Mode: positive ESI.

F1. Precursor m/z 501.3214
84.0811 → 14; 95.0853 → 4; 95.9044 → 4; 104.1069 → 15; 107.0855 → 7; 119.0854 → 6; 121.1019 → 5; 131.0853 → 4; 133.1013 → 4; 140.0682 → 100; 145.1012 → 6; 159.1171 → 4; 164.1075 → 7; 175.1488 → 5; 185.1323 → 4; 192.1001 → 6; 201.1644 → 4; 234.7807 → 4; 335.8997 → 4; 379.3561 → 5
Fragments with one fitting formula: 164.1075 C10H14NO+, 145.1012 C11H13+, 119.0854 C9H11+, 107.0855 C8H11+, 104.1069 C5H14NO+, 84.0811 C5H10N+. Retention 4.3 min.

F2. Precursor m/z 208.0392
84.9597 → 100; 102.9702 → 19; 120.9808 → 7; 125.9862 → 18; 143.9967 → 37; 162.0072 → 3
Likely calcium adduct ion: CaC7H10N3O2+. Retention 4.3 min.

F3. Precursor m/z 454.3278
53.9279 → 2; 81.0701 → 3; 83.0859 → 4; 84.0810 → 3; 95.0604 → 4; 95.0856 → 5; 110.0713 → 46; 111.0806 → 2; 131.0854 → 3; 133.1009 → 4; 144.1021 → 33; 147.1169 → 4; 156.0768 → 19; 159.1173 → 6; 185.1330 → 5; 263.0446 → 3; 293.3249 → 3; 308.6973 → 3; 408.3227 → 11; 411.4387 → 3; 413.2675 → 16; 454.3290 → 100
Precursor loses CH2O2 to 408.3227. Ranked ion formulas (unconfirmed): C24H44N3O5+ (score 0.84, explains 80%). Top candidate: [M+H]+ of C24H43N3O5. If C24H44N3O5+: assigned ions: 408.3227 C23H42N3O3+, 185.1330 C14H17+, 159.1173 C12H15+, 156.0768 C6H10N3O2+, 147.1169 C11H15+, 144.1021 C7H14NO2+, 133.1009 C10H13+, 131.0854 C10H11+, 111.0806 C7H11O+, 110.0713 C5H8N3+, 95.0856 C7H11+, 95.0604 C5H7N2+, 84.0810 C5H10N+, 83.0859 C6H11+, 81.0701 C6H9+. Retention 4.3 min.

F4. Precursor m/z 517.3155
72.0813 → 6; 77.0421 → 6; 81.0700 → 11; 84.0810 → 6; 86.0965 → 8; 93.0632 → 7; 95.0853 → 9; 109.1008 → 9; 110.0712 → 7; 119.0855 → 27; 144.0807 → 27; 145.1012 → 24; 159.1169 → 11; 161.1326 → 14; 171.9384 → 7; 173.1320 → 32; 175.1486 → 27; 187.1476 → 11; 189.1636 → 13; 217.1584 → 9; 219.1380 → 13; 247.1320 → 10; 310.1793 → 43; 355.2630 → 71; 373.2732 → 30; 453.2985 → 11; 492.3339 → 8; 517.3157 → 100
Precursor loses CH2O2 + H2O to 453.2985, C6H10O5 to 355.2630. Fragments with one fitting formula: 173.1320 C13H17+, 161.1326 C12H17+, 159.1169 C12H15+, 145.1012 C11H13+, 144.0807 C10H10N+, 119.0855 C9H11+, 110.0712 C5H8N3+, 109.1008 C8H13+, 95.0853 C7H11+, 86.0965 C5H12N+, 84.0810 C5H10N+, 81.0700 C6H9+, 72.0813 C4H10N+. Retention 4.3 min.

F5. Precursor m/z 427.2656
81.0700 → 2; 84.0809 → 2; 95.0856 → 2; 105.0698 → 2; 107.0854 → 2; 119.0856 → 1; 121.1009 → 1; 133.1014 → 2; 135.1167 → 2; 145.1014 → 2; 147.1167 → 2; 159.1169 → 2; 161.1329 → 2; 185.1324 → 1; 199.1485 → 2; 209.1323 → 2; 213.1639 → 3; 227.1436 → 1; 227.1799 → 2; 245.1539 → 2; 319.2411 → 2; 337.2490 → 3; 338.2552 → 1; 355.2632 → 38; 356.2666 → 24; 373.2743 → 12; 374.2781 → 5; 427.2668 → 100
Ion formula C21H40NaO7+; adduct and structure open. Another ion of the same compound would help confirm this. Retention 4.3 min.

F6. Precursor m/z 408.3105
81.0700 → 5 [C6H9+]; 93.0699 → 3; 95.0855 → 4 [C7H11+]; 105.0698 → 4; 107.0855 → 4 [C8H11+]; 119.0856 → 4; 121.1012 → 3; 131.0854 → 3; 133.1012 → 4; 145.1011 → 5 [C11H13+]; 147.1168 → 4; 159.1168 → 6 [C12H15+]; 161.1324 → 3; 185.1323 → 3; 199.1482 → 5 [C15H19+]; 213.1638 → 10 [C16H21+ (C8H21NO4 lost)]; 227.1791 → 4; 241.1951 → 5; 245.1533 → 4; 247.1687 → 3; 261.1849 → 3; 313.2150 → 4; 319.2419 → 4; 337.2523 → 5 [C24H33O+ (H9NO3 lost)]; 355.2633 → 100 [C24H35O2+ (2 H2O + NH3 lost)]; 356.2665 → 13; 373.2738 → 27 [C24H37O3+ (H2O + NH3 lost)]; 374.2773 → 4
[M+NH4]+ of C24H38O4; a weak lead is 7alpha-hydroxy-3-oxo-5beta-cholan-24-oate, CC(CCC(=O)O)C1CCC2C3C(O)CC4CC(=O)CCC4(C)C3CCC12C or something close to it. Likely class: Steroids and steroid derivatives. Retention 4.3 min.
Structure candidates for C24H38O4 [M+NH4]+, most likely first: Apocholic acid, CC(CCC(=O)O)C1CCC2=C3CCC4CC(O)CCC4(C)C3CC(O)C21C 0.30; 7alpha-hydroxy-3-oxo-5beta-cholan-24-oate, CC(CCC(=O)O)C1CCC2C3C(O)CC4CC(=O)CCC4(C)C3CCC12C 0.12; none of these 0.58

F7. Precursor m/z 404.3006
58.0656 → 2; 86.0601 → 19 [C4H8NO+]; 104.0706 → 100 [C4H10NO2+]; 109.1013 → 2; 173.1175 → 2; 204.1597 → 11 [C10H22NO3+]; 290.1960 → 5 [C14H28NO5+ (C7H14O lost)]; 333.2214 → 2; 351.2330 → 4; 369.2419 → 3; 387.2548 → 5; 404.3012 → 13 [C21H42NO6+ precursor]
Tentative composition C21H42NO6+. Another ion of the same compound would help confirm this. Retention 4.4 min.

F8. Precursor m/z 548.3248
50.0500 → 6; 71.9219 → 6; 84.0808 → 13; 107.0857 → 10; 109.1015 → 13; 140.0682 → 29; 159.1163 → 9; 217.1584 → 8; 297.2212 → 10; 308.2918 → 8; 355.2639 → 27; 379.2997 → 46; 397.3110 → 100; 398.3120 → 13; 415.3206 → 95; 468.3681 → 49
Ion formula C27H50NO8S+; adduct and structure open. Retention 4.4 min.

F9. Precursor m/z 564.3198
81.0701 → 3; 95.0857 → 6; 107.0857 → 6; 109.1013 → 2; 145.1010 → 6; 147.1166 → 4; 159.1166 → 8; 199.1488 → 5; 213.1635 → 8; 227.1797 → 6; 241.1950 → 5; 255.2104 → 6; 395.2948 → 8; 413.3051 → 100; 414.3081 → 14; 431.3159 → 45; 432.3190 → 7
Likely formula C27H46O9S ([M+NH4]+, ion C27H50NO9S+). Retention 4.5 min.

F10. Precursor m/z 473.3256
81.0699 → 25 [C6H9+]; 93.0697 → 13 [C7H9+]; 95.0855 → 38 [C7H11+]; 107.0854 → 11 [C8H11+]; 109.1011 → 13 [C8H13+]; 119.0852 → 15 [C9H11+]; 121.1013 → 13 [C9H13+]; 133.1009 → 8 [C10H13+]; 135.1172 → 23 [C10H15+]; 140.0682 → 100; 145.1013 → 9 [C11H13+]; 147.1169 → 14 [C11H15+]; 157.1006 → 9 [C12H13+]; 159.1169 → 28 [C12H15+]; 161.1326 → 13 [C12H17+]; 171.1170 → 9 [C13H15+]; 173.1324 → 25 [C13H17+]; 175.1479 → 14 [C13H19+]; 185.1326 → 12 [C14H17+]; 187.1486 → 20 [C14H19+]; 189.1269 → 7 [C13H17O+]; 189.1633 → 10 [C14H21+]; 205.1583 → 10 [C14H21O+]; 215.1430 → 8 [C15H19O+]; 301.1793 → 14 [C19H25O3+ (C10H20O2 lost)]; 437.3026 → 9; 455.3153 → 12 [C29H43O4+ (H2O lost)]; 473.3206 → 35 [C29H45O5+ precursor]
Tentative composition C29H45O5+. Retention 4.5 min.

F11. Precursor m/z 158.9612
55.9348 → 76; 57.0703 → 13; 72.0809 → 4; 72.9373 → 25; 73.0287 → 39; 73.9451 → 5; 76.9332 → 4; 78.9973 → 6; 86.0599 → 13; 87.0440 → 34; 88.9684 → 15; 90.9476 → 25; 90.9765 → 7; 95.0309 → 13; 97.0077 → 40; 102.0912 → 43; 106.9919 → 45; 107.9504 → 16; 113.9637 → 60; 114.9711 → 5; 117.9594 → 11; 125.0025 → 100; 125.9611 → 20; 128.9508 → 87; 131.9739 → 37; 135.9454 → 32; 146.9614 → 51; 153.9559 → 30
Likely inorganic or metal-containing ion. Retention 4.5 min.

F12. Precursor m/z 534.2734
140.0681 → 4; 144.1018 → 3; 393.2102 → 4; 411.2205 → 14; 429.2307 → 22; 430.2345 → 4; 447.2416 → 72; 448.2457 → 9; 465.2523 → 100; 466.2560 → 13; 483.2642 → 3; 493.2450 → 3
Ranked ion formulas (unconfirmed): C25H44NO9S+ (score 0.44, explains 94%). Retention 4.5 min.

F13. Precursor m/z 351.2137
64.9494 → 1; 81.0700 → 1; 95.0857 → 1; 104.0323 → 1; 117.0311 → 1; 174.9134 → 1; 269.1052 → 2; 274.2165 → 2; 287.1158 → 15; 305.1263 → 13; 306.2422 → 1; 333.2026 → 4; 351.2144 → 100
Tentative composition C18H32NaO5+. A better scan would help confirm this. Retention 4.5 min.

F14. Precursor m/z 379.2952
67.0560 → 9; 69.0716 → 4; 72.0825 → 36; 81.0716 → 12; 95.0872 → 4; 109.1030 → 6; 123.1186 → 5; 129.0716 → 4; 135.0823 → 3; 147.0804 → 11 [C10H11O+]; 151.0754 → 7 [C9H11O2+]; 161.0960 → 5 [C11H13O+]; 163.0754 → 9 [C10H11O2+]; 171.1169 → 4 [C13H15+]; 175.0756 → 9 [C11H11O2+]; 175.1117 → 6 [C12H15O+]; 189.0913 → 4; 203.1065 → 4; 227.1791 → 6; 245.1896 → 14 [C17H25O+ (C5H14N2O2 lost)]; 255.1740 → 9; 273.1843 → 11; 290.2110 → 12 [C18H28NO2+ (C4H11NO lost)]; 344.2585 → 43 [C22H34NO2+ (H2O + NH3 lost)]; 345.2621 → 6; 361.2851 → 100 [C22H37N2O2+ (H2O lost)]; 362.2888 → 15; 379.2954 → 24 [C22H39N2O3+ precursor]
Likely formula C22H38N2O3 ([M+H]+, ion C22H39N2O3+). Retention 4.6 min.

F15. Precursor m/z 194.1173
58.0656 → 15 [C3H8N+ (C8H8O2 lost)]; 107.0489 → 3 [C7H7O+ (C4H9NO lost)]; 111.9682 → 1; 112.9667 → 2; 116.9679 → 2; 135.0441 → 53 [C8H7O2+ (C3H9N lost)]; 136.0475 → 2; 152.1070 → 14 [C9H14NO+ (C2H2O lost)]; 180.1022 → 13 [C10H14NO2+ (CH2 lost)]; 194.1176 → 100 [C11H16NO2+ precursor]
[M]+ of C11H16NO2; best candidate, uncertain: (4-carboxyphenyl)methyl-trimethylazanium, C[N+](C)(C)Cc1ccc(C(=O)O)cc1. Retention 4.6 min.
Structure candidates for C11H16NO2 [M]+, most likely first: (4-carboxyphenyl)methyl-trimethylazanium, C[N+](C)(C)Cc1ccc(C(=O)O)cc1 0.55; (3-carboxyphenyl)methyl-trimethylazanium, C[N+](C)(C)Cc1cccc(C(=O)O)c1 0.06; none of these 0.39

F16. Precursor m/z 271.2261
55.0547 → 40 [C4H7+]; 57.0703 → 20 [C4H9+]; 67.0545 → 36 [C5H7+]; 69.0702 → 93 [C5H9+]; 81.0700 → 75 [C6H9+ (C10H22O3 lost)]; 83.0857 → 69 [C6H11+ (C10H20O3 lost)]; 93.0698 → 33 [C7H9+ (C9H22O3 lost)]; 95.0856 → 80 [C7H11+ (C9H20O3 lost)]; 97.1012 → 100 [C7H13+ (C9H18O3 lost)]; 105.0699 → 16 [C8H9+ (C8H22O3 lost)]; 107.0856 → 29 [C8H11+ (C8H20O3 lost)]; 109.1012 → 45 [C8H13+ (C8H18O3 lost)]; 111.1168 → 38 [C8H15+ (C8H16O3 lost)]; 119.0855 → 26 [C9H11+ (C7H20O3 lost)]; 121.1012 → 57 [C9H13+ (C7H18O3 lost)]; 123.1170 → 20 [C9H15+ (C7H16O3 lost)]; 133.1012 → 32 [C10H13+ (C6H18O3 lost)]; 135.1167 → 46 [C10H15+ (C6H16O3 lost)]; 137.1327 → 17 [C10H17+ (C6H14O3 lost)]; 139.1114 → 17 [C9H15O+ (C7H16O2 lost)]; 147.1168 → 36 [C11H15+ (C5H16O3 lost)]; 149.1328 → 13 [C11H17+ (C5H14O3 lost)]; 161.1325 → 38; 165.1272 → 14; 175.1484 → 17 [C13H19+ (C3H12O3 lost)]; 217.1952 → 61 [C16H25+ (3 H2O lost)]; 235.2059 → 34 [C16H27O+ (2 H2O lost)]; 253.2162 → 19 [C16H29O2+ (H2O lost)]
Ion formula C16H31O3+; adduct and structure open. Likely class: Fatty Acyls. Retention 4.6 min.

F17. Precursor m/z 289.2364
55.0547 → 21 [C4H7+]; 67.0546 → 35 [C5H7+]; 69.0702 → 86 [C5H9+]; 81.0700 → 65 [C6H9+]; 83.0856 → 73 [C6H11+]; 90.9766 → 51; 93.0696 → 24 [C7H9+ (C9H24O4 lost)]; 95.0854 → 78 [C7H11+ (C9H22O4 lost)]; 97.1013 → 100 [C7H13+ (C9H20O4 lost)]; 105.0697 → 25 [C8H9+ (C8H24O4 lost)]; 107.0852 → 28 [C8H11+ (C8H22O4 lost)]; 109.1010 → 41 [C8H13+ (C8H20O4 lost)]; 111.1169 → 35 [C8H15+ (C8H18O4 lost)]; 119.0855 → 38 [C9H11+ (C7H22O4 lost)]; 121.1013 → 58 [C9H13+ (C7H20O4 lost)]; 123.1166 → 12 [C9H15+ (C7H18O4 lost)]; 133.1009 → 33 [C10H13+ (C6H20O4 lost)]; 135.1169 → 55 [C10H15+ (C6H18O4 lost)]; 139.1115 → 13 [C9H15O+ (C7H18O3 lost)]; 147.1170 → 48 [C11H15+ (C5H18O4 lost)]; 149.1322 → 26 [C11H17+ (C5H16O4 lost)]; 153.1275 → 21 [C10H17O+ (C6H16O3 lost)]; 161.1325 → 36; 175.1483 → 20 [C13H19+ (C3H14O4 lost)]; 217.1955 → 84 [C16H25+ (H8O4 lost)]; 220.9346 → 21; 235.2049 → 63 [C16H27O+ (3 H2O lost)]; 253.2169 → 36 [C16H29O2+ (2 H2O lost)]
Likely formula C16H32O4 ([M+H]+, ion C16H33O4+). Likely class: Fatty Acyls. Retention 4.6 min.
Structure candidates for C16H32O4 [M+H]+, most likely first: 10,16-dihydroxyhexadecanoic acid, O=C(O)CCCCCCCCC(O)CCCCCCO 0.13; 9,16-dihydroxy-palmitic acid, O=C(O)CCCCCCCC(O)CCCCCCCO 0.05; 11,16-dihydroxyhexadecanoic acid, O=C(O)CCCCCCCCCC(O)CCCCCO 0.03; none of these 0.79

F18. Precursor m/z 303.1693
84.9598 → 3; 89.1004 → 2; 91.0844 → 2; 113.8742 → 2; 124.0752 → 4 [C7H10NO+ (C10H13NO2 lost)]; 148.0756 → 4; 166.0867 → 12 [C9H12NO2+ (C8H11NO lost)]; 180.1013 → 13 [C10H14NO2+ (C7H9NO lost)]; 243.1488 → 98 [C15H19N2O+ (C2H4O2 lost)]; 244.1530 → 10; 285.1576 → 4; 303.1693 → 100 [C17H23N2O3+ precursor]
[M+H]+ of C17H22N2O3; a weak lead is CCC1=C(C)C(=O)NC1=Cc1[nH]c(C)c(CCC(=O)O)c1C or something close to it. Likely class: Tetrapyrroles and derivatives. Retention 4.6 min.
Structure candidates for C17H22N2O3 [M+H]+, most likely first: CCC1=C(C)C(=O)NC1=Cc1[nH]c(C)c(CCC(=O)O)c1C 0.29; CCC1=C(CC)C(=Cc2[nH]cc(CCC(=O)O)c2C)NC1=O 0.05; CCC1=C(C)C(=O)NC1=Cc1cc(C)c(CCCC(=O)O)[nH]1 0.04; none of these 0.62

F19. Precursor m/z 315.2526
67.0545 → 41 [C5H7+]; 81.0700 → 57 [C6H9+]; 83.0859 → 9 [C6H11+]; 85.1012 → 20 [C6H13+]; 93.0699 → 14 [C7H9+]; 95.0855 → 58 [C7H11+]; 107.0857 → 9 [C8H11+]; 109.1013 → 24 [C8H13+]; 113.0961 → 23 [C7H13O+]; 121.1011 → 13 [C9H13+ (C9H22O4 lost)]; 123.1169 → 20 [C9H15+ (C9H20O4 lost)]; 133.1012 → 17 [C10H13+ (C8H22O4 lost)]; 135.1171 → 12 [C10H15+ (C8H20O4 lost)]; 137.1329 → 18 [C10H17+ (C8H18O4 lost)]; 149.0598 → 37; 149.1324 → 22 [C11H17+ (C7H18O4 lost)]; 158.1540 → 100; 159.1170 → 11 [C12H15+ (C6H20O4 lost)]; 173.1320 → 13 [C13H17+ (C5H18O4 lost)]; 195.1171 → 17; 195.1377 → 11; 243.2105 → 14 [C18H27+ (H8O4 lost)]; 251.1793 → 43; 261.2212 → 13 [C18H29O+ (3 H2O lost)]; 269.1896 → 73; 270.1931 → 13; 279.2310 → 79 [C18H31O2+ (2 H2O lost)]; 297.1851 → 9
Ion formula C18H35O4+; adduct and structure open. Retention 4.6 min.

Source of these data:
Sample origin: Mus musculus
Acquired on: Q Exactive
Preparation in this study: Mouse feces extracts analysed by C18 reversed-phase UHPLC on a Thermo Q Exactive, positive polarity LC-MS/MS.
Sample metadata: medium: normal chow diet; genotype: Fpr1 knockout; material: feces
Data set: SEED - Fpr1
MassIVE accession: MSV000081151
